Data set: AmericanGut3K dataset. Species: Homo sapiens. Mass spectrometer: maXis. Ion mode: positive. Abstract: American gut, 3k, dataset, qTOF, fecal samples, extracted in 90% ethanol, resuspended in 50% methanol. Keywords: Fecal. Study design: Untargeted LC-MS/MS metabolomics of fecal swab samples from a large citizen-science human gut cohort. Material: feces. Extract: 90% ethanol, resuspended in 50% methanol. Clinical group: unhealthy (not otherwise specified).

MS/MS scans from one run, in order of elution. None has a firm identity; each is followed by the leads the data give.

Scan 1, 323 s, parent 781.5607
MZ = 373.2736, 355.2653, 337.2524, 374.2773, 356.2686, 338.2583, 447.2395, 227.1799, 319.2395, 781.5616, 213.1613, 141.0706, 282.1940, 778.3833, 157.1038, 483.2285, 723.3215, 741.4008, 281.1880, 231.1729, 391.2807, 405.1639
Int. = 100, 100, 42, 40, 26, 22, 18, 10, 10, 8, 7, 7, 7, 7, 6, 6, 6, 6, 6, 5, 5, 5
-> Ion formula C48H77O8+; adduct and structure open.

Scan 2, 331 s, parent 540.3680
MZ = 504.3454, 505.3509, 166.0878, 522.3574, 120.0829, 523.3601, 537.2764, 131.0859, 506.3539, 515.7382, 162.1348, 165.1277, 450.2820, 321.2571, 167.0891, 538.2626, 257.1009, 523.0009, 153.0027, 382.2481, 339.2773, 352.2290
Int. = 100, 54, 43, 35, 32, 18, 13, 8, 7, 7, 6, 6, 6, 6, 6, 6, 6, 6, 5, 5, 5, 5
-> Ion formula C33H50NO5+; adduct and structure open. This scan alone may not settle the call.

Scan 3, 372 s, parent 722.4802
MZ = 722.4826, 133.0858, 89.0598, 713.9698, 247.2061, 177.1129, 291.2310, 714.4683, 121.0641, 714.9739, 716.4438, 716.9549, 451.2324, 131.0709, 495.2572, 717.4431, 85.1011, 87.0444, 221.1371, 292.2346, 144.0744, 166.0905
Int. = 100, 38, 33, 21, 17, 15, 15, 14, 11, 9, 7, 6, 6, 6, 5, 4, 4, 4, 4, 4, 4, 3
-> Low-mass fragments fit 133.0858 C6H13O3+, 89.0598 C4H9O2+, 87.0444 C4H7O2+, 85.1011 C6H13+. No formula scored well. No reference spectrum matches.

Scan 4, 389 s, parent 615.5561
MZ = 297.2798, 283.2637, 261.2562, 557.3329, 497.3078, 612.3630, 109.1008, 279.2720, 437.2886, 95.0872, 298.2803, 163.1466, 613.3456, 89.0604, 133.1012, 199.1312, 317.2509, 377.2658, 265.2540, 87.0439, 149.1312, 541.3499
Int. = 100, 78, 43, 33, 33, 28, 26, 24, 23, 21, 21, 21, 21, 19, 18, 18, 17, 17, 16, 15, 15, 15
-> Low-mass fragments fit 133.1012 C10H13+, 109.1008 C8H13+, 87.0439 C4H7O2+. No formula scored well. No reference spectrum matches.

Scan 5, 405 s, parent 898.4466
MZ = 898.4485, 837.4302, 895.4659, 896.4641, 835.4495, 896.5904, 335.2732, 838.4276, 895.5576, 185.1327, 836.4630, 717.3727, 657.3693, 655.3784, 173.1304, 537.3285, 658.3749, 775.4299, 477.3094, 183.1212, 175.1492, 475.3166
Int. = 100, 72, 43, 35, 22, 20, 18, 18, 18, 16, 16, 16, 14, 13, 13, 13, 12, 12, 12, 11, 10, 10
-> Best ion formula, uncertain: C43H70NaO18+. The selected precursor is its M+1 isotope peak.

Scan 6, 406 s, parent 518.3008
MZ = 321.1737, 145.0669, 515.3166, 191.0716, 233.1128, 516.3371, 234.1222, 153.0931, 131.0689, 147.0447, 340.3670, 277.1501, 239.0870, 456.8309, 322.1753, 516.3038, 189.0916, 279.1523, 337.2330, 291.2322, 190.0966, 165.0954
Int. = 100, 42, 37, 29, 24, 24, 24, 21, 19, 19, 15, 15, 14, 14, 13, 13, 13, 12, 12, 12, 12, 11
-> No formula scored well. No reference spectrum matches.

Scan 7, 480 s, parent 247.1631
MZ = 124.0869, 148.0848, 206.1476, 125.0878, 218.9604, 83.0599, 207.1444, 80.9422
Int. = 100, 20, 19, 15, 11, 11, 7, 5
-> Possibly a dimer of the ion at 124.0869. Low-mass fragments fit 124.0869 C6H10N3+, 83.0599 C4H7N2+. No formula scored well. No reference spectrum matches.

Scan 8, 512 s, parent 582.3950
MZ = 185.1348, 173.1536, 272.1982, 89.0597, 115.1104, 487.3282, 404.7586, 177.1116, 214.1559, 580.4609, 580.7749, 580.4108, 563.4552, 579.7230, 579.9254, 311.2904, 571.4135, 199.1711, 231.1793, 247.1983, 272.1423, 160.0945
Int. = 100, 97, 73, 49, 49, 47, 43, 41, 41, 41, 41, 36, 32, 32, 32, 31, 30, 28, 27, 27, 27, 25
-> Low-mass fragments fit 173.1536 C10H21O2+, 89.0597 C4H9O2+. No formula scored well. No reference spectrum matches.

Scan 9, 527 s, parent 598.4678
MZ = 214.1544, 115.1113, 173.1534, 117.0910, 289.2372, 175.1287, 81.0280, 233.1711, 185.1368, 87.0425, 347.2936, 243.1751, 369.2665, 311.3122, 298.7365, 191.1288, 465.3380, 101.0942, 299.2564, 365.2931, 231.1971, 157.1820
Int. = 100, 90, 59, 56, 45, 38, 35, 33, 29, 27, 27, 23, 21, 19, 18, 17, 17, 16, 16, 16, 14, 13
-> Low-mass fragments fit 173.1534 C10H21O2+, 117.0910 C6H13O2+, 115.1113 C7H15O+. No formula scored well. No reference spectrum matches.

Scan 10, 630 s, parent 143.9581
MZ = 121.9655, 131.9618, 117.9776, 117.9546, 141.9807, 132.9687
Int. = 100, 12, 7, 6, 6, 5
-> Reads as inorganic or metal-containing ion.
